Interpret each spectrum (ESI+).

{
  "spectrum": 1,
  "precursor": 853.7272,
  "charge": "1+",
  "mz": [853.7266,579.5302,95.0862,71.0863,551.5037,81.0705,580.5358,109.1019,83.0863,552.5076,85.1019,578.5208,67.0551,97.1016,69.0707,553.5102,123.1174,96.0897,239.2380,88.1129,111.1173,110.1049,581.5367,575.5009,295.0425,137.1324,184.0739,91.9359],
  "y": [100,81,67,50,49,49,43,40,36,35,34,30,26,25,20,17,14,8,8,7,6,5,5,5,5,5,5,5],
  "label": ["C53H98NaO6+ (precursor)","","C7H11+","C5H11+","","C6H9+","","C8H13+","C6H11+","","C6H13+","","C5H7+","C7H13+","C5H9+","","C9H15+","","C16H31O+","","C8H15+","","","C35H68NaO4+","","C10H17+","",""]
}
Ion formula C53H98NaO6+; adduct and structure open. Class: Glycerolipids. This ion alone may not settle the call. RT = 13.7 min

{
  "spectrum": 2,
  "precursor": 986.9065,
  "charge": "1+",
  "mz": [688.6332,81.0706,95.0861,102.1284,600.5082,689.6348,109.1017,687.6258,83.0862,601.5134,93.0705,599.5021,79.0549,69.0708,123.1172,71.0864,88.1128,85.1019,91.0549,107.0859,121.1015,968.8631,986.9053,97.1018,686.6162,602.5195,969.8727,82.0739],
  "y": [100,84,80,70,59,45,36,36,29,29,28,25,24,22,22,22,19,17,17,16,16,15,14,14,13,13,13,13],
  "label": ["","C6H9+","C7H11+","","","","C8H13+","","C6H11+","","C7H9+","","C6H7+","C5H9+","C9H15+","C5H11+","","C6H13+","C7H7+","C8H11+","C9H13+","","C63H120NO6+ (precursor)","C7H13+","","","",""]
}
Ion formula C63H120NO6+; adduct and structure open. This scan alone may not settle the call. RT = 13.7 min

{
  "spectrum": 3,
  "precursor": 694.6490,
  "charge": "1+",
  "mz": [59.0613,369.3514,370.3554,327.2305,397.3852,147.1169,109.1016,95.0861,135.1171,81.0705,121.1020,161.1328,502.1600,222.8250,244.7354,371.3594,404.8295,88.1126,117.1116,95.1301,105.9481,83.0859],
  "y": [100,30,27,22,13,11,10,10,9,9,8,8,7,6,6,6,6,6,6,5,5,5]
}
Ion formula C47H84NO2+; adduct and structure open. This scan alone may not settle the call. Some main peaks are unassigned, so the spectrum may be mixed. RT = 13.8 min

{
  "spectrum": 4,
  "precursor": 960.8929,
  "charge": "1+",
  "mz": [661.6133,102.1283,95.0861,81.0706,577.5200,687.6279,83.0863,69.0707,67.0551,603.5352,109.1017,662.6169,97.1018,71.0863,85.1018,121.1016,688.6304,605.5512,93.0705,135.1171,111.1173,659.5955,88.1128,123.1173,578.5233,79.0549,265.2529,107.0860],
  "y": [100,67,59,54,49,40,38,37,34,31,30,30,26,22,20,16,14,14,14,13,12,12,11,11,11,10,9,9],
  "label": ["C43H81O4+","","C7H11+","C6H9+","C37H69O4+","C45H83O4+","C6H11+","C5H9+","C5H7+","C39H71O4+","C8H13+","","C7H13+","C5H11+","C6H13+","C9H13+","","C39H73O4+","C7H9+","C10H15+","C8H15+","","","C9H15+","","C6H7+","C18H33O+","C8H11+"]
}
Ion formula C61H118NO6+; adduct and structure open. Class: Glycerolipids. This scan alone may not settle the call. RT = 13.9 min

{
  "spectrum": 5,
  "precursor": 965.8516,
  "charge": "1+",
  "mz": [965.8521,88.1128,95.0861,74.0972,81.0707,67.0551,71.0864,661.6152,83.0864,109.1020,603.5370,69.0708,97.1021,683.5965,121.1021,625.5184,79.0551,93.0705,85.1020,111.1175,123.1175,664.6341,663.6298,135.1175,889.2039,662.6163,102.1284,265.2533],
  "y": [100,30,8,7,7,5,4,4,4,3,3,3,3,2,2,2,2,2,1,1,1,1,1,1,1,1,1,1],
  "label": ["C61H114NaO6+ (precursor)","","C7H11+","","C6H9+","C5H7+","C5H11+","","C6H11+","C8H13+","","C5H9+","C7H13+","","C9H13+","C39H70NaO4+","C6H7+","C7H9+","C6H13+","","","","","","","","",""]
}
Ion formula probably C61H114NaO6+. Class: Glycerolipids. RT = 14.0 min

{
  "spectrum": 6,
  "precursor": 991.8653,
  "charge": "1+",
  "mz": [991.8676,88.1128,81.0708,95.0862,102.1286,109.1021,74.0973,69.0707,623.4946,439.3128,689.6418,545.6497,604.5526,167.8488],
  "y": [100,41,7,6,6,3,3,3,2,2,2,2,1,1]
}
Ion formula C63H116NaO6+; adduct and structure open. This ion alone may not settle the call. RT = 14.0 min

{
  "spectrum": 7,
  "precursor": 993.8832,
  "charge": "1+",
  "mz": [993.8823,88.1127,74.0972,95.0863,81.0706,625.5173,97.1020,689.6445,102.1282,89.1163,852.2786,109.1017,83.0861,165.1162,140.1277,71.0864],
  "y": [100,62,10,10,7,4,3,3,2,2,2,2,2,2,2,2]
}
Ion formula C63H118NaO6+; adduct and structure open. This ion alone may not settle the call. RT = 14.2 min

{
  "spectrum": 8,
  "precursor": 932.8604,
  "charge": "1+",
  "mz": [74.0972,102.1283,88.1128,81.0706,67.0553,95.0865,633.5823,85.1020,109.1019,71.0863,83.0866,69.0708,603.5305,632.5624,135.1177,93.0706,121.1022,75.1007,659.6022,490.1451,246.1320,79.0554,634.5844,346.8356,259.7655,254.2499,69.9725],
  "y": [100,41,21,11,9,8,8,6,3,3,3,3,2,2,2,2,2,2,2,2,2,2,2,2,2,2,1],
  "label": ["","","","C6H9+","C5H7+","C7H11+","C41H77O4+","C6H13+","","","","","","","","","","","","","","","","","","",""]
}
Ion formula probably C59H114NO6+. RT = 14.3 min

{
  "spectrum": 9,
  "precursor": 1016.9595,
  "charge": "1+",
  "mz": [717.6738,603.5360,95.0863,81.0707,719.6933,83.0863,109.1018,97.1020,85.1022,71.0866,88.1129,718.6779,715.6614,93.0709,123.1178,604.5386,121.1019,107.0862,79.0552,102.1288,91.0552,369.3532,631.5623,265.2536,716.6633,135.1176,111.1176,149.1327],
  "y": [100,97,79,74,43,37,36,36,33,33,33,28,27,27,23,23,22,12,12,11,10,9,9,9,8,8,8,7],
  "label": ["","C39H71O4+","C7H11+","C6H9+","C47H91O4+","C6H11+","C8H13+","C7H13+","C6H13+","C5H11+","","","C47H87O4+","C7H9+","C9H15+","","C9H13+","C8H11+","C6H7+","","C7H7+","C27H45+","","C18H33O+","","C10H15+","C8H15+","C11H17+"]
}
Ion formula C65H126NO6+; adduct and structure open. Class: Glycerolipids. RT = 14.4 min

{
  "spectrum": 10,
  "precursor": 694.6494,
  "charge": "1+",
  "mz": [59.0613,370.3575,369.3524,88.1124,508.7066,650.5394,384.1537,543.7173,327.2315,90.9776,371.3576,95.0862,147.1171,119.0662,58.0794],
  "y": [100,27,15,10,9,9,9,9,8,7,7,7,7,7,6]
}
Fragments with one fitting formula: 147.1171 C11H15+, 95.0862 C7H11+, 88.1124 C5H14N+, 59.0613 C2H7N2+. RT = 14.5 min

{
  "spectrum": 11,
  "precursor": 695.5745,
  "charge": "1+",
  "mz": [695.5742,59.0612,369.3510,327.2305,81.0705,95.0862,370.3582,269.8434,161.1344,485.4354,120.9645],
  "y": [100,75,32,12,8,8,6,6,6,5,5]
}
Ion formula probably C47H76NaO2+. RT = 15.3 min

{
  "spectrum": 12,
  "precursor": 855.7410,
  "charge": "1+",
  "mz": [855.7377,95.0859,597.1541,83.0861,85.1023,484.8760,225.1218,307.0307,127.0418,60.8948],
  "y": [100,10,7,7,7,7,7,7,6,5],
  "label": ["C50H99N2O8+ (precursor)","C7H11+","","C6H11+","C6H13+","","","","C9H5N+•",""]
}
A weak lead: HexCer 44:2;O2, C50H95NO8, [M+NH4]+. This scan alone may not settle the call. RT = 15.4 min

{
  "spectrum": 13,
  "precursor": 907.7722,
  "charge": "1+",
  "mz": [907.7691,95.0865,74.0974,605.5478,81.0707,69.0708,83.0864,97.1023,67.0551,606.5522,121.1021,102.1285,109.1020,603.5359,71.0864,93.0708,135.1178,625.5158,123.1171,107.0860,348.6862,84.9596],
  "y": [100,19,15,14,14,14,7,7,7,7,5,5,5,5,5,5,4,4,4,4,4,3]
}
Fragments with one fitting formula: 135.1178 C10H15+, 123.1171 C9H15+, 121.1021 C9H13+, 109.1020 C8H13+, 107.0860 C8H11+, 102.1285 C6H16N+, 97.1023 C7H13+, 95.0865 C7H11+, 93.0708 C7H9+, 83.0864 C6H11+, 81.0707 C6H9+, 74.0974 C4H12N+, 71.0864 C5H11+, 69.0708 C5H9+, 67.0551 C5H7+. RT = 15.5 min

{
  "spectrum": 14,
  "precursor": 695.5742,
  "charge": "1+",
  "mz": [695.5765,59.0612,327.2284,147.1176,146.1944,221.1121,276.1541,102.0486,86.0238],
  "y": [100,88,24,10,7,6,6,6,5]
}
Ion formula probably C47H76NaO2+. This scan alone may not settle the call. RT = 16.0 min

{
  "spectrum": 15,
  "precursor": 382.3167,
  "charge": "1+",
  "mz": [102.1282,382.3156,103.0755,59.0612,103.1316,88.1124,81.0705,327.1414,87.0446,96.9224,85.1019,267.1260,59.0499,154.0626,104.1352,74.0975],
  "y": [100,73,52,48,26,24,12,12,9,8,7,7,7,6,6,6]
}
Fragments with one fitting formula: 102.1282 C6H16N+, 88.1124 C5H14N+, 87.0446 C4H7O2+, 85.1019 C6H13+, 81.0705 C6H9+, 74.0975 C4H12N+, 59.0612 C2H7N2+, 59.0499 C3H7O+. Tentative formulas, best first: C20H40N5O2+, score 0.23. RT = 16.5 min

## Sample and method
Sample: run type: pooled QC
Study: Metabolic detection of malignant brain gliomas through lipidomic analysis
